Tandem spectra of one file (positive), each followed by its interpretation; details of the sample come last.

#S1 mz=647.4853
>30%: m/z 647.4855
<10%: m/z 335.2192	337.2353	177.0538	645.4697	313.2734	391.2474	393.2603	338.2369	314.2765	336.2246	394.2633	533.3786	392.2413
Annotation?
Tentative composition C37H68NaO7+. (p = 0.76). tR 10.4 min.
Peaks:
- 647.4855 = C37H68NaO7+ precursor
- 533.3786 = C30H54NaO6+
- 393.2603 = C21H38NaO5+
- 391.2474 = C21H36NaO5+
- 337.2353 = C18H34NaO4+
- 335.2192 = C18H32NaO4+
- 313.2734 = C19H37O3+
- 177.0538 = C10H9O3+

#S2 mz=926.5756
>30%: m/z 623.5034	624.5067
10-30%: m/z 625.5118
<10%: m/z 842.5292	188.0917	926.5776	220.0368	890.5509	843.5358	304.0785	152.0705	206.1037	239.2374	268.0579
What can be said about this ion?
Tentatively CCC=CCC=CCC=CCC=CCC=CCC=CCCC(=O)OC(COC(=O)CCCCCCCCCCCCCCC)COP(=O)(O)OCCNCC1(O)OCC(O)C(O)C1O or a related isomer (C49H84NO13P, [M+H]+). Class: Glycerophospholipids. (p = 0.57). tR 10.4 min.
Candidates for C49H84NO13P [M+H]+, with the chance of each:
- 0.57 CCC=CCC=CCC=CCC=CCC=CCC=CCCC(=O)OC(COC(=O)CCCCCCCCCCCCCCC)COP(=O)(O)OCCNCC1(O)OCC(O)C(O)C1O
- 0.43 not listed
Peaks:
- 926.5776 = C49H85NO13P+ precursor
- 890.5509 = C49H81NO11P+ (loss of 2 H2O)
- 220.0368 = C7H11NO5P+
- 188.0917 = C8H14NO4+

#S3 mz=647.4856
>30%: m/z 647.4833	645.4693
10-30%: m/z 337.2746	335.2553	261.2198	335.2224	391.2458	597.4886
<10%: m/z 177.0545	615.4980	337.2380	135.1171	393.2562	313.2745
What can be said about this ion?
Tentative composition C37H68NaO7+. This scan alone may not settle the call. (p = 0.75). tR 10.4 min.
Peaks:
- 647.4833 = C37H68NaO7+ precursor
- 391.2458 = C21H36NaO5+
- 337.2746 = C21H37O3+
- 337.2380 = C20H33O4+
- 335.2553 = C19H36NaO3+
- 335.2224 = C20H31O4+
- 313.2745 = C19H37O3+
- 177.0545 = C10H9O3+
- 135.1171 = C10H15+

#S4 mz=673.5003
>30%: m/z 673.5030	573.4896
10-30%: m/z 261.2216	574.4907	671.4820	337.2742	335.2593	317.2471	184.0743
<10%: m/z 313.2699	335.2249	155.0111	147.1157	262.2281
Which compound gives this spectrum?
Tentative composition C39H70NaO7+. tR 10.4 min.
Peaks:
- 673.5030 = C39H70NaO7+ precursor
- 573.4896 = C37H65O4+
- 337.2742 = C21H37O3+
- 335.2593 = C21H35O3+
- 317.2471 = C21H33O2+
- 261.2216 = C18H29O+

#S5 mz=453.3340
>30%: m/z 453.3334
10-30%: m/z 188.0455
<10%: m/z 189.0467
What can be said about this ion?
Tentative composition C28H46NaO3+. Another ion of the same compound would help confirm this. tR 10.5 min.

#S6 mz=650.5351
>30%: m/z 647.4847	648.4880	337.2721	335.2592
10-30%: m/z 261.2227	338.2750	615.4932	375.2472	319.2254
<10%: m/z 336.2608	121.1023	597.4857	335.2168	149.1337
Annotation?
Tentative composition C39H72NO6+. Another ion of the same compound would help confirm this. Much of the strong signal is not assigned to this ion. tR 10.5 min.

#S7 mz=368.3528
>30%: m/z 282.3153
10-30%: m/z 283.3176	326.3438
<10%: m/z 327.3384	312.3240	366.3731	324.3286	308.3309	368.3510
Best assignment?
Tentative composition C23H46NO2+. This scan alone may not settle the call. (p = 0.82). tR 10.5 min.
Peaks:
- 368.3510 = C23H46NO2+ precursor
- 308.3309 = C21H42N+ (loss of C2H4O2)
- 282.3153 = C19H40N+ (loss of C4H6O2)

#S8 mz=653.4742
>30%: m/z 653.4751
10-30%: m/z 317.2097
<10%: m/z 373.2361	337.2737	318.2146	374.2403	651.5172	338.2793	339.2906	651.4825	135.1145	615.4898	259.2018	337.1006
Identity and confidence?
Tentative composition C41H65O6+. This scan alone may not settle the call. (p = 0.67). tR 10.6 min.
Peaks:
- 653.4751 = C41H65O6+ precursor
- 373.2361 = C23H33O4+
- 339.2906 = C21H39O3+
- 337.2737 = C21H37O3+
- 317.2097 = C20H29O3+

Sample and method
Source given for the study: food metagenome
Instrument: maXis
Method: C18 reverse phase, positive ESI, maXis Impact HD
Material: food
Extract: ethanol-water
Title: GFOP - Food - Plate1-26;28
